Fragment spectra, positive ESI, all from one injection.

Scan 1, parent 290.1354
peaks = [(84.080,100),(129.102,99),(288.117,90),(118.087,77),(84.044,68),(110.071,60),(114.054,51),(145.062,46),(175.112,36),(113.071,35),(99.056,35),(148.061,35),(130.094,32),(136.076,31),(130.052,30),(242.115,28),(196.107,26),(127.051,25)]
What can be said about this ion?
Tentative composition C11H20N3O6+. A better scan would help confirm this. Confidence 0.82. RT 1.0 min.
Fragment ions: 242.115 = C10H16N3O4+ (loss of CH4O2); 148.061 = C5H10NO4+ (loss of C6H10N2O2); 145.062 = C5H9N2O3+ (loss of C6H11NO3); 136.076 = C8H10NO+ (loss of C3H10N2O5); 130.052 = C8H6N2+•; 129.102 = C6H13N2O+ (loss of C5H7NO5); 127.051 = C5H7N2O2+ (loss of C6H13NO4); 118.087 = C5H12NO2+ (loss of C6H8N2O4); 113.071 = C5H9N2O+ (loss of C6H11NO5); 110.071 = C5H8N3+ (loss of C6H12O6); 99.056 = C4H7N2O+ (loss of C7H13NO5); 84.080 = C5H10N+; 84.044 = C4H6NO+

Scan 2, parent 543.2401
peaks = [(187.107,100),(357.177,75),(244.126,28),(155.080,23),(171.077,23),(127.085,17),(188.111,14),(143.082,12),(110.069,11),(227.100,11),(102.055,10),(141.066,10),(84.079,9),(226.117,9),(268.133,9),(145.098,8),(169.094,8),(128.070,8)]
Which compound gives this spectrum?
Likely formula C22H34N6O10 ([M+H]+, ion C22H35N6O10+). A better scan would help confirm this. Confidence 0.85. RT 1.1 min.
Fragment ions: 268.133 = C17H18NO2+; 244.126 = C5H18N5O6+; 171.077 = C7H11N2O3+; 155.080 = C5H9N5O+•; 145.098 = C6H13N2O2+; 143.082 = C6H11N2O2+; 141.066 = C6H9N2O2+; 128.070 = C6H10NO2+; 102.055 = C4H8NO2+

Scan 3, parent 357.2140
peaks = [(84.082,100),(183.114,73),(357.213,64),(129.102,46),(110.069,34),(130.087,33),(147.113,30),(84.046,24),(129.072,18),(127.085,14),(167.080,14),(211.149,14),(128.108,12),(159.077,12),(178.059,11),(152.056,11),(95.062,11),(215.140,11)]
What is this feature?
Tentative composition C16H29N4O5+. Confidence 0.54. RT 1.0 min.
Fragment ions: 357.213 = C16H29N4O5+ precursor; 215.140 = C10H19N2O3+ (loss of C6H10N2O2); 183.114 = C9H15N2O2+ (loss of C7H14N2O3); 159.077 = C6H11N2O3+ (loss of C10H18N2O2); 152.056 = C4H10NO5+; 147.113 = C6H15N2O2+; 130.087 = C6H12NO2+; 129.102 = C6H13N2O+; 128.108 = C7H14NO+; 84.082 = C5H10N+

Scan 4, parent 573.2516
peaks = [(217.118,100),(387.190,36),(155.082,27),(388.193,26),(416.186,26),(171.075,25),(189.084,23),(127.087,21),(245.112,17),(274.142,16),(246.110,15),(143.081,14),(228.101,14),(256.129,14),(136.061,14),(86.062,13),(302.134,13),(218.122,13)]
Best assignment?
Likely formula C23H36N6O11 ([M+H]+, ion C23H37N6O11+). Likely class: Carboxylic acids and derivatives. A better scan would help confirm this. Confidence 0.89. RT 1.0 min.
Fragment ions: 388.193 = C13H30N3O10+ (loss of C10H7N3O); 246.110 = C9H16N3O5+; 245.112 = C8H15N5O4+•; 228.101 = C12H12N4O+•; 217.118 = C9H17N2O4+; 171.075 = C5H9N5O2+•; 155.082 = C7H11N2O2+; 127.087 = C6H11N2O+
Chance of each structure for C23H36N6O11 [M+H]+: CC(O)C(NC(=O)C1CCCN1C(=O)CNC(=O)C1CC(O)CN1C(=O)C(CCC(=O)O)NC(=O)CN)C(=O)O (in silico) 13%; other 87%

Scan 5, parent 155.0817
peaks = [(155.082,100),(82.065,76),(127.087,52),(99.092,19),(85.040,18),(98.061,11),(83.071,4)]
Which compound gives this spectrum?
Likely Cyclo-prolylglycine, O=C1NCC(=O)N2CCCC12 or a close isomer (C7H10N2O2, [M+H]+). Likely class: Carboxylic acids and derivatives. Confidence 0.81. RT 1.0 min.
Fragment ions: 155.082 = C7H11N2O2+ precursor; 127.087 = C6H11N2O+ (loss of CO); 99.092 = C5H11N2+ (loss of C2O2); 98.061 = C5H8NO+ (loss of C2H3NO); 85.040 = C3H5N2O+ (loss of C4H6O); 82.065 = C5H8N+ (loss of C2H3NO2)
Chance of each structure for C7H10N2O2 [M+H]+: Cyclo-prolylglycine, O=C1NCC(=O)N2CCCC12 81%; 3-prop-2-enylpiperazine-2,5-dione, C=CCC1NC(=O)CNC1=O 8%; other 11%

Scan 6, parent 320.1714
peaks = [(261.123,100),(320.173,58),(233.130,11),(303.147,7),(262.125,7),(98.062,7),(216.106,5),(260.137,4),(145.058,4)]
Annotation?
Tentative composition C15H22N5O3+. A better scan would help confirm this. Confidence 0.73. RT 1.0 min.
Fragment ions: 320.173 = C15H22N5O3+ precursor; 303.147 = C15H19N4O3+ (loss of NH3); 261.123 = C14H17N2O3+ (loss of CH5N3)
Chance of each structure: N=C(N)NCCCC1NC(=O)C(Cc2ccc(O)cc2)NC1=O as [M+H]+ 25%; Kyotorphin, N=C(N)NCCCC(NC(=O)C(N)Cc1ccc(O)cc1)C(=O)O as [M+H-H2O]+ 6%; other 69%

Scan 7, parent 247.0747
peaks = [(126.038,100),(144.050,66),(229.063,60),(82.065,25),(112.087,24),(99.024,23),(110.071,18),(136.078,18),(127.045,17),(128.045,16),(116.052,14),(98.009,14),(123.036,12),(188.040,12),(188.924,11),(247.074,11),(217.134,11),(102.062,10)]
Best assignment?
Tentative composition C9H15N2O4S+. A better scan would help confirm this. RT 1.1 min.

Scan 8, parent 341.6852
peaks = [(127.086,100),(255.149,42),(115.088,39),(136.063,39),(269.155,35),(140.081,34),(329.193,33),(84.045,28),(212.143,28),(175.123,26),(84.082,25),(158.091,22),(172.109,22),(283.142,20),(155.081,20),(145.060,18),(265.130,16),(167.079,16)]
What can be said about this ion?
By mass alone: 84.082 C5H10N+, 84.045 C4H6NO+. Formula: undetermined. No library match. RT 1.0 min.

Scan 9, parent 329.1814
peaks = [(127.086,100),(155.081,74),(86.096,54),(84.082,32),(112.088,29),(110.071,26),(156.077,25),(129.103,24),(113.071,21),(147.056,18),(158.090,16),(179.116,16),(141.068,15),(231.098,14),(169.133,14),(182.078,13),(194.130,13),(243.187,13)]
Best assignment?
Likely formula C14H24N4O5 ([M+H]+, ion C14H25N4O5+). A better scan would help confirm this. Confidence 0.84. RT 1.1 min.
Fragment ions: 231.098 = C9H15N2O5+ (loss of C5H10N2); 194.130 = C10H16N3O+ (loss of C4H9NO4); 182.078 = C4H12N3O5+ (loss of C10H13N); 156.077 = C6H10N3O2+ (loss of C8H15NO3); 155.081 = C7H11N2O2+ (loss of C7H14N2O3); 147.056 = C8H7N2O+ (loss of C6H18N2O4); 129.103 = C6H13N2O+; 113.071 = C5H9N2O+; 112.088 = C5H10N3+; 110.071 = C5H8N3+; 86.096 = C5H12N+; 84.082 = C5H10N+
Chance of each structure for C14H24N4O5 [M+H]+: CC(C)C(NC(=O)C1CCCN1C(=O)CN)C(=O)NCC(=O)O (in silico) 14%; other 86%

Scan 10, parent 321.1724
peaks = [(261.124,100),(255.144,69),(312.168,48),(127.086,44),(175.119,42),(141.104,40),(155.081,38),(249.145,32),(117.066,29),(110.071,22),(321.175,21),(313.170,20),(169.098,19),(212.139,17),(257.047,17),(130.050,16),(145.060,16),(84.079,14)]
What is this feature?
By mass alone: 117.066 C4H9N2O2+, 110.071 C5H8N3+. Formula: undetermined. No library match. RT 1.0 min.

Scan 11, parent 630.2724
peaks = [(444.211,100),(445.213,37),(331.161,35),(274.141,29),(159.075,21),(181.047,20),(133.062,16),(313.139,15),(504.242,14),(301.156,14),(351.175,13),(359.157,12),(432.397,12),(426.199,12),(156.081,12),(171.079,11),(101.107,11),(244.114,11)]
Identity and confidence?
Likely formula C25H39N7O12 ([M+H]+, ion C25H40N7O12+). A better scan would help confirm this. Confidence 0.81. RT 1.1 min.
Fragment ions: 504.242 = C19H34N7O9+ (loss of C6H6O3); 313.139 = C14H21N2O6+; 301.156 = C17H21N2O3+; 244.114 = C6H18N3O7+; 171.079 = C10H9N3+•; 156.081 = C11H10N+; 101.107 = C5H13N2+
Chance of each structure for C25H39N7O12 [M+H]+: CC(O)C(NC(=O)C1CCCN1C(=O)CNC(=O)C1CC(O)CN1C(=O)C(CCC(=O)O)NC(=O)CN)C(=O)NCC(=O)O (in silico) 11%; other 89%

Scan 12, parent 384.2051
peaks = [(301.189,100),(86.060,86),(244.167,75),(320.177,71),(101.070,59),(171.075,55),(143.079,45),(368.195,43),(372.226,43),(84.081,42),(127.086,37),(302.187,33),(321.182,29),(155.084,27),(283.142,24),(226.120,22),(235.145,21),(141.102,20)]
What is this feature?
By mass alone: 101.070 C4H9N2O+, 86.060 C4H8NO+, 84.081 C5H10N+. Formula: undetermined. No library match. RT 1.1 min.

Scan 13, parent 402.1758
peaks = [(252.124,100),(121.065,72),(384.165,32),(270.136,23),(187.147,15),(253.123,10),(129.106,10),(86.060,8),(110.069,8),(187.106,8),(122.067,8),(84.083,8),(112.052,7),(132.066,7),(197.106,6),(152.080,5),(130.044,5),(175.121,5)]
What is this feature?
Tentative composition C18H28NO9+. Confidence 0.79. RT 1.0 min.
Fragment ions: 384.165 = C18H26NO8+ (loss of H2O); 253.123 = C17H17O2+ (loss of CH11NO7); 252.124 = C13H18NO4+ (loss of C5H10O5); 132.066 = C5H10NO3+; 121.065 = C8H9O+; 86.060 = C4H8NO+

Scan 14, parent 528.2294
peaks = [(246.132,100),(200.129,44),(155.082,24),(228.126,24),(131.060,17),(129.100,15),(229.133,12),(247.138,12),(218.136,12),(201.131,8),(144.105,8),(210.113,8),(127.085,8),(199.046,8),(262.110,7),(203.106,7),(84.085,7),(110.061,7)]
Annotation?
Composition C21H38NO14+; not identified further. A better scan would help confirm this. RT 1.0 min.

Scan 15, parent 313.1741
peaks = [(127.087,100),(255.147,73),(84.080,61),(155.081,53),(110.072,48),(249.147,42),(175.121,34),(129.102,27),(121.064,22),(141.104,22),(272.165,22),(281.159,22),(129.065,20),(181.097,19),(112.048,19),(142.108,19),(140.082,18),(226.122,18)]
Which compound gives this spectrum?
By mass alone: 142.108 C5H12N5+, 140.082 C6H10N3O+. Formula: undetermined. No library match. RT 1.0 min.

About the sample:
Sample origin: Peptostreptococcus anaerobius
Mass spectrometer: maXis
Extract: methanol
Method: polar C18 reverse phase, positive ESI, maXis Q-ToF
Material: bacterial culture
Medium: fecal culture medium with bile salts
Time: 72 h anaerobic incubation
Strain: Peptostreptococcus sp. CC14N
Dataset: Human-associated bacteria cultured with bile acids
